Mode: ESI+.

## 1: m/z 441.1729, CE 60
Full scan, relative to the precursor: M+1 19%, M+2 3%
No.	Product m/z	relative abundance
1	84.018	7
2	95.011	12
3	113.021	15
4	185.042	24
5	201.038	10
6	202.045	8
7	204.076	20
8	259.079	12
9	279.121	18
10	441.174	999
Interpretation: Tentatively COc1cc(CCCO)ccc1OC(CO)COC1OC(CO)C(O)C(O)C1O or a related isomer (C19H30O10, [M+Na]+). (p = 0.51). It comes off at 261 s.
Peak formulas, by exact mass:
  95.011 = C3H4NaO2+
  113.021 = C3H6NaO3+
  185.042 = C6H10NaO5+
  201.038 = C6H10NaO6+
  204.076 = C10H13NaO3+•
  259.079 = C9H16NaO7+
  279.121 = C13H20NaO5+
  441.174 = C19H30NaO10+ precursor
Structure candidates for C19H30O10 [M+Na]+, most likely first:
  COc1cc(CCCO)ccc1OC(CO)COC1OC(CO)C(O)C(O)C1O 18%
  CCC(O)c1ccc(OC(CO)COC2OC(CO)C(O)C(O)C2O)c(OC)c1 4%
  other 78%

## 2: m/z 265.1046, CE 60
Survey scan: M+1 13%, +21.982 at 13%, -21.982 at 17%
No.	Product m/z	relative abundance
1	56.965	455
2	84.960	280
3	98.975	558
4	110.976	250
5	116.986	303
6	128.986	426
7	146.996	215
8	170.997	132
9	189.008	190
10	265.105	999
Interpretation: Ion formula probably C12H18NaO5+. Another ion of the same compound would help confirm this. Much of the strong signal is not assigned to this ion. It comes off at 262 s.

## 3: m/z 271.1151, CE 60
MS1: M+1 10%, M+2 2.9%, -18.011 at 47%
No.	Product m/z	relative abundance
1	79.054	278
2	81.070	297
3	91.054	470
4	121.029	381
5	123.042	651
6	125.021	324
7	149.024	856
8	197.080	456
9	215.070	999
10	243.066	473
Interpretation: Ion formula probably C11H20NaO6+. A better scan would help confirm this. (p = 0.73). It comes off at 262 s.
Peak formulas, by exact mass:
  79.054 = C6H7+
  81.070 = C6H9+
  91.054 = C7H7+
  121.029 = C7H5O2+
  123.042 = C5H8NaO2+
  125.021 = C4H6NaO3+
  197.080 = C8H14NaO4+ (C3H6O2 lost)

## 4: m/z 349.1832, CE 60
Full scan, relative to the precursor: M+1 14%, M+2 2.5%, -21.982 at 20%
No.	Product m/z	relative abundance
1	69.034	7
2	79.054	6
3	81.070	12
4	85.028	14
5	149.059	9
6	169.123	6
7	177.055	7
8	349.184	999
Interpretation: Likely heptaethylene glycol, OCCOCCOCCOCCOCCOCCOCCO (C14H30O8, [M+Na]+). Class: Organooxygen compounds. Another ion of the same compound would help confirm this. (p = 0.84). It comes off at 262 s.
Peak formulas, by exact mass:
  69.034 = C4H5O+
  79.054 = C6H7+
  81.070 = C6H9+
  85.028 = C4H5O2+
  149.059 = C9H9O2+
  169.123 = C10H17O2+
  349.184 = C14H30NaO8+ precursor

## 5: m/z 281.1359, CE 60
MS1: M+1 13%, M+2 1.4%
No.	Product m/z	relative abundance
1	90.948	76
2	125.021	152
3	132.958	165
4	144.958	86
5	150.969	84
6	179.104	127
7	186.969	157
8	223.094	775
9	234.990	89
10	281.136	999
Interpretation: Ion C13H22NaO5+, likely [M+Na]+ of C13H22O5; structure open. (p = 0.74). It comes off at 263 s.
Peak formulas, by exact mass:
  125.021 = C4H6NaO3+
  179.104 = C9H16NaO2+
  223.094 = C10H16NaO4+ (C3H6O lost)
  281.136 = C13H22NaO5+ precursor

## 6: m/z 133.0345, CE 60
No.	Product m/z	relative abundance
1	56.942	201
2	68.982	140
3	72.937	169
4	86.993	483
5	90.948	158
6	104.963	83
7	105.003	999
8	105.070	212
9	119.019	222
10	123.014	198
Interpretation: Reads as magnesium adduct ion (MgC3H9O4+). (p = 0.97) The spectrum may be mixed. It comes off at 263 s.

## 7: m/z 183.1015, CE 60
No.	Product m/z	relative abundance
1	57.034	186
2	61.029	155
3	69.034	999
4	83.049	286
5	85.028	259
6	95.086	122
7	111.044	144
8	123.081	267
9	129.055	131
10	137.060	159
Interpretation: Ion C10H15O3+, likely [M+H]+ of C10H14O3; structure open. (p = 0.76) The spectrum may be mixed. It comes off at 263 s.
Peak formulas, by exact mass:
  57.034 = C3H5O+
  61.029 = C2H5O2+
  69.034 = C4H5O+
  83.049 = C5H7O+
  85.028 = C4H5O2+ (C6H10O lost)
  95.086 = C7H11+ (C3H4O3 lost)
  111.044 = C6H7O2+ (C4H8O lost)
  123.081 = C8H11O+ (C2H4O2 lost)
  129.055 = C6H9O3+ (C4H6 lost)
  137.060 = C8H9O2+ (C2H6O lost)

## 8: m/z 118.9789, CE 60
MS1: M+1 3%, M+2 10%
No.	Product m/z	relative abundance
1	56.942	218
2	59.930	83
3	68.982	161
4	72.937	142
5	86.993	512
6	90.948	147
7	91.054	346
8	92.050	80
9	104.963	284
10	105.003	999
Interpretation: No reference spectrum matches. No confident formula. Losses from the precursor: C2H4 to 90.948, C2H6O to 72.937. It comes off at 265 s.

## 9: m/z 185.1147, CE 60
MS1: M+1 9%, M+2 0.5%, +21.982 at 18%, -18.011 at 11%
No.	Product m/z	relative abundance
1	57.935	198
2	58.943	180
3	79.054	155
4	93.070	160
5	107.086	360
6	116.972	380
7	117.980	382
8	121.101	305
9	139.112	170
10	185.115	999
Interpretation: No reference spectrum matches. No confident formula. It comes off at 265 s.

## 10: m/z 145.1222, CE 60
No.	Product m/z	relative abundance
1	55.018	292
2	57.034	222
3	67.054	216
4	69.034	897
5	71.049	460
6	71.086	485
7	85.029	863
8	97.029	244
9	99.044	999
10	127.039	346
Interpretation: Ion C8H17O2+, likely [M+H]+ of C8H16O2; structure open. The spectrum may be mixed. It comes off at 266 s.

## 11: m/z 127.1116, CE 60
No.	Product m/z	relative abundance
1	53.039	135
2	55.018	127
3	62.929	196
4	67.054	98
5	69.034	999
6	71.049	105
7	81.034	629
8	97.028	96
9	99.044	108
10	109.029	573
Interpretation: Ion C8H15O+, likely [M+H]+ of C8H14O; structure open. The spectrum may be mixed. It comes off at 266 s.

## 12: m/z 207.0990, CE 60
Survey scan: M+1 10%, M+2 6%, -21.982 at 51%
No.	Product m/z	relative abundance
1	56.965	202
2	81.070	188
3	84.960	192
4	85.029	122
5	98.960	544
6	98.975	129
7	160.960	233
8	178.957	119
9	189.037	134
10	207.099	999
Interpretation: Ion formula probably C10H16NaO3+. A better scan would help confirm this. Much of the strong signal is not assigned to this ion. It comes off at 271 s.

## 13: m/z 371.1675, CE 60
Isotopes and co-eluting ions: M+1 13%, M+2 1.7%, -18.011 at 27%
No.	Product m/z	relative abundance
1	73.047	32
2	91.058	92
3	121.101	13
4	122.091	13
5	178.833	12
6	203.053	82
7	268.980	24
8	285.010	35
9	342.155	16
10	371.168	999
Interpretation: Ion formula probably C16H28NaO8+. Another ion of the same compound would help confirm this. It comes off at 274 s.

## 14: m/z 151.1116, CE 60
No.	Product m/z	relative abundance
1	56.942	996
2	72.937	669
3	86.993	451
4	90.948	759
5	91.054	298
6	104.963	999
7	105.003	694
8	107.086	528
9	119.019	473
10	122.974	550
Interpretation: The ion is C10H15O+. Much of the strong signal is not assigned to this ion. The spectrum may be mixed. It comes off at 277 s.

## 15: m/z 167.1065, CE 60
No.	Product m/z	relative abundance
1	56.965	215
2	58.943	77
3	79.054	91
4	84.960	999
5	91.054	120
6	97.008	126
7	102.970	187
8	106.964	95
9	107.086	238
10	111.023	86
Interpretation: Ion C10H15O2+, likely [M+H]+ of C10H14O2; structure open. Much of the strong signal is not assigned to this ion. The spectrum may be mixed. It comes off at 277 s.

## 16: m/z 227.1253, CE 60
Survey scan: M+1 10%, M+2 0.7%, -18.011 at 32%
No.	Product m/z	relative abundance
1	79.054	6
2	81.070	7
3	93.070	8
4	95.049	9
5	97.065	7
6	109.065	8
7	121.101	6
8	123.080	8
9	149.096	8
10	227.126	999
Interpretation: Ion C10H20NaO4+, likely [M+Na]+ of C10H20O4; structure open. A better scan would help confirm this. (p = 0.86). It comes off at 277 s.
Peak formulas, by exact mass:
  79.054 = C6H7+
  81.070 = C6H9+
  93.070 = C7H9+
  95.049 = C6H7O+
  97.065 = C6H9O+
  109.065 = C7H9O+
  121.101 = C9H13+
  123.080 = C8H11O+
  149.096 = C10H13O+ (H7NaO3 lost)
  227.126 = C10H20NaO4+ precursor

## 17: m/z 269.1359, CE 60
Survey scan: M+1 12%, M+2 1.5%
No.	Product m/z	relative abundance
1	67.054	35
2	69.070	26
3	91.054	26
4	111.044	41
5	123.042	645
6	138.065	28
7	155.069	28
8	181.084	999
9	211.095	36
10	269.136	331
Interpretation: Ion formula probably C12H22NaO5+. (p = 0.67). It comes off at 278 s.
Peak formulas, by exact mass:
  111.044 = C6H7O2+
  123.042 = C5H8NaO2+
  181.084 = C8H14NaO3+ (C4H8O2 lost)
  269.136 = C12H22NaO5+ precursor

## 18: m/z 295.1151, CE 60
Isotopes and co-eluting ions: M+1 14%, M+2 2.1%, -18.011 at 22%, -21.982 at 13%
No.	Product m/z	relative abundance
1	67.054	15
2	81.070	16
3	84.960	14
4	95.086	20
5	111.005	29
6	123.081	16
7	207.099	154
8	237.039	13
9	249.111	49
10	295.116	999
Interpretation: Ion C13H20NaO6+, likely [M+Na]+ of C13H20O6; structure open. (p = 0.83). It comes off at 279 s.
Peak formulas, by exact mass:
  67.054 = C5H7+
  81.070 = C6H9+
  95.086 = C7H11+
  111.005 = C3H4NaO3+
  123.081 = C8H11O+
  207.099 = C10H16NaO3+ (C3H4O3 lost)
  249.111 = C12H18NaO4+ (CH2O2 lost)
  295.116 = C13H20NaO6+ precursor

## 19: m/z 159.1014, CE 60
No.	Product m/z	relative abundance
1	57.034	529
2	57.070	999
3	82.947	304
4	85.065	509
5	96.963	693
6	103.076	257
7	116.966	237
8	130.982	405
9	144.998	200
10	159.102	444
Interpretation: Ion C8H15O3+, likely [M+H]+ of C8H14O3; structure open. (p = 0.83) The spectrum may be mixed. It comes off at 279 s.
Peak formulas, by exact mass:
  57.034 = C3H5O+
  57.070 = C4H9+
  85.065 = C5H9O+ (C3H6O2 lost)
  103.076 = C5H11O2+ (C3H4O lost)
  159.102 = C8H15O3+ precursor
Structure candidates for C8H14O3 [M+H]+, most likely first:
  3-oxopropyl 3-methylbutanoate, CC(C)CC(=O)OCCC=O 10%
  other 90%

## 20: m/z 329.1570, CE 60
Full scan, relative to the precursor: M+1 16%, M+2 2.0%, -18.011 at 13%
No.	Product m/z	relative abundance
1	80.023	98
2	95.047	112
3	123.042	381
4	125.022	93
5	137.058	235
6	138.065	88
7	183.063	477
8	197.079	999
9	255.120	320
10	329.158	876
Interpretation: Ion C14H26NaO7+, likely [M+Na]+ of C14H26O7; structure open. (p = 0.80). It comes off at 280 s.
Peak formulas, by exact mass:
  95.047 = C4H8NaO+
  123.042 = C5H8NaO2+
  125.022 = C4H6NaO3+
  137.058 = C6H10NaO2+
  183.063 = C7H12NaO4+
  197.079 = C8H14NaO4+
  255.120 = C11H20NaO5+ (C3H6O2 lost)
  329.158 = C14H26NaO7+ precursor

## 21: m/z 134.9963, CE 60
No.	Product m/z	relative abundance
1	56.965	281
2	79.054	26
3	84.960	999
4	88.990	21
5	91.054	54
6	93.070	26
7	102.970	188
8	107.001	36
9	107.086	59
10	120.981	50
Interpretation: Reads as calcium adduct ion (CaC2H7O4+). (p = 0.78) The spectrum may be mixed. It comes off at 280 s.

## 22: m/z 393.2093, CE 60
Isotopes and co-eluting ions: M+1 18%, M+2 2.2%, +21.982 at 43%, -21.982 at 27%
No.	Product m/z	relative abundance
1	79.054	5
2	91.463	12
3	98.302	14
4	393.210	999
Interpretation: The ion is C16H34NaO9+. Another ion of the same compound would help confirm this. It comes off at 280 s.

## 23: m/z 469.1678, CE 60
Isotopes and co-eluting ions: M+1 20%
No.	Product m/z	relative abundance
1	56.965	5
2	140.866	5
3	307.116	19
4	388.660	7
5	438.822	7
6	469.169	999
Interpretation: Ion formula probably C20H30NaO11+. It comes off at 280 s.

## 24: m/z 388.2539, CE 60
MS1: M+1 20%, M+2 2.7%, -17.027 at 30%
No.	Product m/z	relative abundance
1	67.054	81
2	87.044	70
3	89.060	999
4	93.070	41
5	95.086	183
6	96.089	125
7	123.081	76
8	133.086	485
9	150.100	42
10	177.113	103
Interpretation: Likely Octaethylene glycol, OCCOCCOCCOCCOCCOCCOCCOCCO (C16H34O9, [M+NH4]+). Class: Organooxygen compounds. (p = 0.88). It comes off at 282 s.
Peak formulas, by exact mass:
  67.054 = C5H7+
  87.044 = C4H7O2+
  89.060 = C4H9O2+
  93.070 = C7H9+
  95.086 = C7H11+
  123.081 = C8H11O+
  133.086 = C6H13O3+
  177.113 = C8H17O4+
Structure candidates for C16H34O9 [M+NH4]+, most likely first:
  Octaethylene glycol, OCCOCCOCCOCCOCCOCCOCCOCCO 88%
  other 12%

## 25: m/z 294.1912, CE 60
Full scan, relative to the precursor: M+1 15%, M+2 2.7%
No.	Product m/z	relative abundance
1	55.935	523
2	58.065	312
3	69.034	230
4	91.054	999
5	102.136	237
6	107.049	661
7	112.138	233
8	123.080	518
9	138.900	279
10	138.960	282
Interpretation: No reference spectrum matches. No confident formula. Small ions: 91.054 C7H7+, 69.034 C4H5O+, 58.065 C3H8N+. It comes off at 283 s.

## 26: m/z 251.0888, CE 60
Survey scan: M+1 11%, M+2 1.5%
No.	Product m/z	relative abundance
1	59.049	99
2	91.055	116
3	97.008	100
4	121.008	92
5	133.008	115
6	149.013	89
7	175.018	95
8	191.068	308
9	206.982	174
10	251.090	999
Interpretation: The ion is C11H16NaO5+. Another ion of the same compound would help confirm this. It comes off at 283 s.

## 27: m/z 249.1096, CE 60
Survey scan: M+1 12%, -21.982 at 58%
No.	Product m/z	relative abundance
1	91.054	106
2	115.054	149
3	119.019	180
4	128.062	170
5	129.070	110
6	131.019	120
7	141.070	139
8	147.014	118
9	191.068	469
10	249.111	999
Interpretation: Ion C12H18NaO4+, likely [M+Na]+ of C12H18O4; structure open. A better scan would help confirm this. (p = 0.82). It comes off at 283 s.
Peak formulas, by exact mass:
  91.054 = C7H7+
  115.054 = C9H7+
  128.062 = C10H8+•
  129.070 = C10H9+
  141.070 = C11H9+
  191.068 = C9H12NaO3+ (C3H6O lost)
  249.111 = C12H18NaO4+ precursor
Structure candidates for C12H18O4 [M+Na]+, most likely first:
  CC(=O)CC1CCC2OC3COCC2(C3)O1 12%
  CC1(C)OC2CC3CC(=O)OC3CC2(C)O1 6%
  CC1(C)OC2C(O1)C1(C)CC(=O)CC2(C)O1 4%
  CC1(C)OC2C=CC3OC(C)(C)OC3C2O1 3%
  other 75%

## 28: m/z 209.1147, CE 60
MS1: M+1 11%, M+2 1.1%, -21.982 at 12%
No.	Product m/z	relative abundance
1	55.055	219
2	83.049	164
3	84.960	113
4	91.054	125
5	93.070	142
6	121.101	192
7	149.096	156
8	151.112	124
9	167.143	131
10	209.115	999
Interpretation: Ion C10H18NaO3+, likely [M+Na]+ of C10H18O3; structure open. (p = 0.70). It comes off at 283 s.
Peak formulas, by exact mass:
  55.055 = C4H7+
  83.049 = C5H7O+
  91.054 = C7H7+
  93.070 = C7H9+
  121.101 = C9H13+ (CH5NaO3 lost)
  149.096 = C10H13O+ (H5NaO2 lost)
  151.112 = C10H15O+ (H3NaO2 lost)
  209.115 = C10H18NaO3+ precursor

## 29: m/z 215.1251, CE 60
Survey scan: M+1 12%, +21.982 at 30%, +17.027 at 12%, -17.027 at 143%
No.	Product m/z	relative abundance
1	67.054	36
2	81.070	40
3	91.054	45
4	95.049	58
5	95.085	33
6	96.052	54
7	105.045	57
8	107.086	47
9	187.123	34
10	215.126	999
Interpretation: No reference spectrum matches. No confident formula. Small ions: 105.045 C6H5N2+. It comes off at 284 s.

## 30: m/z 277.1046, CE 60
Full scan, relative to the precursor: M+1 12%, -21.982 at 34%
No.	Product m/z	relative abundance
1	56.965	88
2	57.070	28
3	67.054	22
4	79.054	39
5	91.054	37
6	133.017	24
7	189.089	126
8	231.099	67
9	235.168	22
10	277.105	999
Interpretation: Ion formula probably C13H18NaO5+. (p = 0.71). It comes off at 284 s.
Peak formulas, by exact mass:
  57.070 = C4H9+
  67.054 = C5H7+
  79.054 = C6H7+
  91.054 = C7H7+
  189.089 = C10H14NaO2+ (C3H4O3 lost)
  231.099 = C12H16NaO3+ (CH2O2 lost)
  277.105 = C13H18NaO5+ precursor

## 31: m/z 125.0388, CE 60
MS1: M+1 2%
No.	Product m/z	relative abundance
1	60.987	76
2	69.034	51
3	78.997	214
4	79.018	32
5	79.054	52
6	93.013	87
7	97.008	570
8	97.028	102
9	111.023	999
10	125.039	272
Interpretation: Reads as aluminium adduct ion (AlC2H10O4+). (p = 0.86). It comes off at 285 s.

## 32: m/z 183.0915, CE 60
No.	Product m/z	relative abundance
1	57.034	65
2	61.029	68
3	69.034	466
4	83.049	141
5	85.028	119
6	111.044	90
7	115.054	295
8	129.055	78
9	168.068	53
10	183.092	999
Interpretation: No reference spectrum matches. No confident formula. Small ions: 115.054 C9H7+, 61.029 C2H5O2+. The spectrum may be mixed. It comes off at 285 s.

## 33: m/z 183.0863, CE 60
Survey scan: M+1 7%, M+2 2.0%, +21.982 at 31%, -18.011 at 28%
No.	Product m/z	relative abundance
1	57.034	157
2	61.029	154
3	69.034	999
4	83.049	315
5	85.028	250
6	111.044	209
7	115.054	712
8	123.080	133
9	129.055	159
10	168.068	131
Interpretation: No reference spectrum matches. No confident formula. Losses from the precursor: 3 H2O to 129.055. Small ions: 61.029 C2H5O2+. It comes off at 286 s.

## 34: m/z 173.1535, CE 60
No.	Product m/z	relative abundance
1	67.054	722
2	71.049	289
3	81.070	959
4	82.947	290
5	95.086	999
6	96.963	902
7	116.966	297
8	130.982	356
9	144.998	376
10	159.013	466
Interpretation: Ion C10H21O2+, likely [M+H]+ of C10H20O2; structure open. Much of the strong signal is not assigned to this ion. The spectrum may be mixed. It comes off at 287 s.

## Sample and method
Sample origin: Cormus domestica
Acquired on: Thermo Q Exactive Orbitrap
Preparation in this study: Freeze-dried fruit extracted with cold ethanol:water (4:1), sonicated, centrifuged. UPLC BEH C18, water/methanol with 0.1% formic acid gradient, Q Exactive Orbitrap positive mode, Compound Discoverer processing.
Extract: ethanol:water 4:1
Time: T2 (ripening stage 2)
Method: positive mode, data-dependent top5 MS2
Material: fruit
This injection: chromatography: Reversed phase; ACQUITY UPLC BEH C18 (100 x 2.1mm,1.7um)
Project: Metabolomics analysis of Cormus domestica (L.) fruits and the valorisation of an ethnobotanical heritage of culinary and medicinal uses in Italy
